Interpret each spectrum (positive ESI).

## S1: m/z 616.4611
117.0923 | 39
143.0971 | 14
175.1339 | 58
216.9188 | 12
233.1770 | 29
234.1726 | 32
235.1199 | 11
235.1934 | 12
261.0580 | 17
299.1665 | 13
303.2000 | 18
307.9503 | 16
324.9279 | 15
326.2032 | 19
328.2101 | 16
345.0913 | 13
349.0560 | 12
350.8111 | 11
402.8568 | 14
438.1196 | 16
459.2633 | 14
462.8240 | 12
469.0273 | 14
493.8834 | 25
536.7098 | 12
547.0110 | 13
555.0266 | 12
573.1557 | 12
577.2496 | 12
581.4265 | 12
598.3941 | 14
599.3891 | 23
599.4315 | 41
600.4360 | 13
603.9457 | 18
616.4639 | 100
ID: Best ion formula, uncertain: C30H66NO11+. It comes off at 5.9 min.

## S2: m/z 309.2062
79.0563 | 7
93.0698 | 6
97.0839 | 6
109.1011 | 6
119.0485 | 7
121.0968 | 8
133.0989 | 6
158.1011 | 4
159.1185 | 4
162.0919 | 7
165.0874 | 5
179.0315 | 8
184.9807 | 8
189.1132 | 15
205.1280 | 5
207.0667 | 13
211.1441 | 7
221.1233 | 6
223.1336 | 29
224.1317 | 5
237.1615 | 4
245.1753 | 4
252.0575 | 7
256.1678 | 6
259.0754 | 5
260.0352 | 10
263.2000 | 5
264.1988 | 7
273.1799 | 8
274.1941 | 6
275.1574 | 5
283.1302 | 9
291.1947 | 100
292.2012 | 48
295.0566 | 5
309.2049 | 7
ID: Best ion formula, uncertain: C18H29O4+. It comes off at 6.5 min.
Peak assignments: m/z 309.2049 C18H29O4+ (precursor); m/z 291.1947 C18H27O3+; m/z 263.2000 C17H27O2+; m/z 245.1753 C13H25O4+; m/z 237.1615 C18H21+; m/z 223.1336 C13H19O3+; m/z 189.1132 C9H17O4+; m/z 119.0485 C8H7O+; m/z 109.1011 C8H13+; m/z 93.0698 C7H9+

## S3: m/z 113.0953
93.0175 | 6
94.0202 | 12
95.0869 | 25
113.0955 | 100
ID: Best ion formula, uncertain: C7H13O+. A better scan would help confirm this. It comes off at 6.1 min.

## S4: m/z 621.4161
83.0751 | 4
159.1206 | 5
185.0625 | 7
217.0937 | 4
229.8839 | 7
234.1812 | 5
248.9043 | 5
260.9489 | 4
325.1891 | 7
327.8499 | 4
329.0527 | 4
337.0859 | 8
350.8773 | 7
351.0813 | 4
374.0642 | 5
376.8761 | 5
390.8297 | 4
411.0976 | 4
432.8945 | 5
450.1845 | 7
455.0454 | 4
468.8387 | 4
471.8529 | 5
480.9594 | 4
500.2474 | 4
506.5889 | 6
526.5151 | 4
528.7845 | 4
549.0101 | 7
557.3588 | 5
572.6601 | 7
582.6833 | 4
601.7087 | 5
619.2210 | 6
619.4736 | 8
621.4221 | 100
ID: Ion formula C30H62NaO11+; adduct and structure open. Another ion of the same compound would help confirm this. It comes off at 5.9 min.

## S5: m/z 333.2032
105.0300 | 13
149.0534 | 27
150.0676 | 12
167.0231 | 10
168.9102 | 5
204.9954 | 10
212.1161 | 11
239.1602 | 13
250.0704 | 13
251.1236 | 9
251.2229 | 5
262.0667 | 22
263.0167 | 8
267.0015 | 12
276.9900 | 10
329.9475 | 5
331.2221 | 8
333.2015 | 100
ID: Best ion formula, uncertain: C20H29O4+. A better scan would help confirm this. Much of the strong signal is not assigned to this ion. It comes off at 5.9 min.

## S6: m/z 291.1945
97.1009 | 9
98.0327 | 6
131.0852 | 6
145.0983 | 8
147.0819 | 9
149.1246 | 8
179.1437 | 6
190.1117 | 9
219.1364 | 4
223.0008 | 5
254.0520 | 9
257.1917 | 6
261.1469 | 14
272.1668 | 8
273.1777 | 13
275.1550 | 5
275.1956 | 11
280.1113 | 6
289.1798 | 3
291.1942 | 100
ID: Best ion formula, uncertain: C18H27O3+. A better scan would help confirm this. It comes off at 6.5 min.

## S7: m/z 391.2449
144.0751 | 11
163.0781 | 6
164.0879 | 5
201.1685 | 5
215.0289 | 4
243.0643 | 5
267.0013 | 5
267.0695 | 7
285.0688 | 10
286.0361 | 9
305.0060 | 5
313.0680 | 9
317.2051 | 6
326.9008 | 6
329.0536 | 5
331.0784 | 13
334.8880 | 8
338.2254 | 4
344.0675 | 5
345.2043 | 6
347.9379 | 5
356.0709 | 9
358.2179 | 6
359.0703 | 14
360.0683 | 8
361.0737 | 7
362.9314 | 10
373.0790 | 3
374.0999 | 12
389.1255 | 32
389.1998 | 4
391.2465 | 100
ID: Precursor loses C2H6O to 345.2043. By mass alone: 144.0751 C5H10N3O2+. It comes off at 6.3 min.

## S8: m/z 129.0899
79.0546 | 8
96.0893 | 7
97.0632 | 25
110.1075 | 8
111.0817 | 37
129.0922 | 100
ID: Precursor loses CH4O to 97.0632. It comes off at 6.2 min.

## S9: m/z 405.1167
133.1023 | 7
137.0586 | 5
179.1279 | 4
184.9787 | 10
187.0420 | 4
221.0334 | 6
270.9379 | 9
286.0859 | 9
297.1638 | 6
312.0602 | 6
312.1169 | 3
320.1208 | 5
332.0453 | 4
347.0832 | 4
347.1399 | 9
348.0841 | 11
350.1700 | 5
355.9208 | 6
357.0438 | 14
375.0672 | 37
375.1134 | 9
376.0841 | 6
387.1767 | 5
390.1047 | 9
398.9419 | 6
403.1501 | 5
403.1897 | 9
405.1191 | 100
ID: Best ion formula, uncertain: C20H21O9+. A better scan would help confirm this. It comes off at 6.0 min.

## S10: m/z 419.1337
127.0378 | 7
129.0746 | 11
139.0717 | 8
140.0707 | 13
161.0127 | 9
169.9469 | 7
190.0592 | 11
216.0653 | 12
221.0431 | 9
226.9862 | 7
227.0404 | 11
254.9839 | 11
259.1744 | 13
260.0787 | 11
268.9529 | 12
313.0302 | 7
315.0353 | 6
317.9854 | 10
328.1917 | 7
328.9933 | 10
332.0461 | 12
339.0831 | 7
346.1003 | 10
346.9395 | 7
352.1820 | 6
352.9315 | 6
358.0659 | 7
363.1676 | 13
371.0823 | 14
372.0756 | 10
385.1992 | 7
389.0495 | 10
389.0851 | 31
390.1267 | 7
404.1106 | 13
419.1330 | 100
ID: Ion formula C21H23O9+; adduct and structure open. A better scan would help confirm this. It comes off at 6.3 min.

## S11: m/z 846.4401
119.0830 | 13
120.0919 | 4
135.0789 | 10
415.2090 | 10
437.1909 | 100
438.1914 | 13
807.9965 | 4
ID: Best ion formula, uncertain: C48H64NO12+. Another ion of the same compound would help confirm this. It comes off at 6.2 min.
Peak assignments: m/z 415.2090 C24H31O6+; m/z 135.0789 C9H11O+

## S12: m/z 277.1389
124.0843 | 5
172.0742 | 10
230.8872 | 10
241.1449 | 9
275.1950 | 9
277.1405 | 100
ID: Best ion formula, uncertain: C14H22NaO4+. Another ion of the same compound would help confirm this. It comes off at 5.6 min.

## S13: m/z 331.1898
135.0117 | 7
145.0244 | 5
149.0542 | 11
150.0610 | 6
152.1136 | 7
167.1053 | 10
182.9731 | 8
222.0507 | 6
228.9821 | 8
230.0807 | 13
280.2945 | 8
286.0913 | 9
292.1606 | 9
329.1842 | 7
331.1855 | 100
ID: Best ion formula, uncertain: C18H28NaO4+. Another ion of the same compound would help confirm this. It comes off at 6.5 min.

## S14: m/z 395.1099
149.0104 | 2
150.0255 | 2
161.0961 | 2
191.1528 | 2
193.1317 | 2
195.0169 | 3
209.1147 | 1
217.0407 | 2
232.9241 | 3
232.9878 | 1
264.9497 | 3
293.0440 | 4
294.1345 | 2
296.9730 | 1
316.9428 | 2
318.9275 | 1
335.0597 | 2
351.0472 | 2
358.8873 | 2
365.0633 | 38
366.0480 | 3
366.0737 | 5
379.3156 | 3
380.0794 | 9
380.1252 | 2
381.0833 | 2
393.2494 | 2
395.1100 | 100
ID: Likely formula C20H20O7 ([M+Na]+, ion C20H20NaO7+). It comes off at 5.7 min.
Peak assignments: m/z 395.1100 C20H20NaO7+ (precursor); m/z 365.0633 C18H14NaO7+; m/z 351.0472 C17H12NaO7+; m/z 293.0440 C17H9O5+; m/z 161.0961 C11H13O+

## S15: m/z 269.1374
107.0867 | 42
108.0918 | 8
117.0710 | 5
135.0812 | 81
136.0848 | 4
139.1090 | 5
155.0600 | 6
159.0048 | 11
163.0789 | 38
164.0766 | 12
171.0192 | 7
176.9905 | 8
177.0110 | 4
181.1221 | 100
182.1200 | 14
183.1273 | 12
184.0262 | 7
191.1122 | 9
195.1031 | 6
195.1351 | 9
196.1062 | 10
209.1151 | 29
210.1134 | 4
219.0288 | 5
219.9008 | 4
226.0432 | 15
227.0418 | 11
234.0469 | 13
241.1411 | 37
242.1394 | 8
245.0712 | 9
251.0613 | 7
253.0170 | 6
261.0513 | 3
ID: Likely formula C14H20O5 ([M+H]+, ion C14H21O5+). A better scan would help confirm this. It comes off at 5.7 min.
Peak assignments: m/z 241.1411 C13H21O4+; m/z 209.1151 C12H17O3+; m/z 181.1221 C11H17O2+; m/z 135.0812 C9H11O+; m/z 117.0710 C9H9+

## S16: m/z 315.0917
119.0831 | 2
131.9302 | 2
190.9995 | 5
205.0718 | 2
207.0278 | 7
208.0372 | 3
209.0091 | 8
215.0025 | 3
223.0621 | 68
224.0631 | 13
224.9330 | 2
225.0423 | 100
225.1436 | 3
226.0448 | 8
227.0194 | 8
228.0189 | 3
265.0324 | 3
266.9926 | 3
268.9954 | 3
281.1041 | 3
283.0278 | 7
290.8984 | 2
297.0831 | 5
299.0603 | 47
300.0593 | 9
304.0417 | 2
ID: Reads as siloxane background ion. It comes off at 6.6 min.

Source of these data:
Source: Citrus sinensis
Acquired on: maXis 4G
Study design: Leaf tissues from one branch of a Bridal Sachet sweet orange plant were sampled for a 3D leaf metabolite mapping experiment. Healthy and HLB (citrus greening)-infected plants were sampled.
Extract: ethanol (100%)
Material: leaf
Data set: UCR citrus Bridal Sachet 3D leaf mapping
Tags: citrus, orange, HLB, greening, leaf
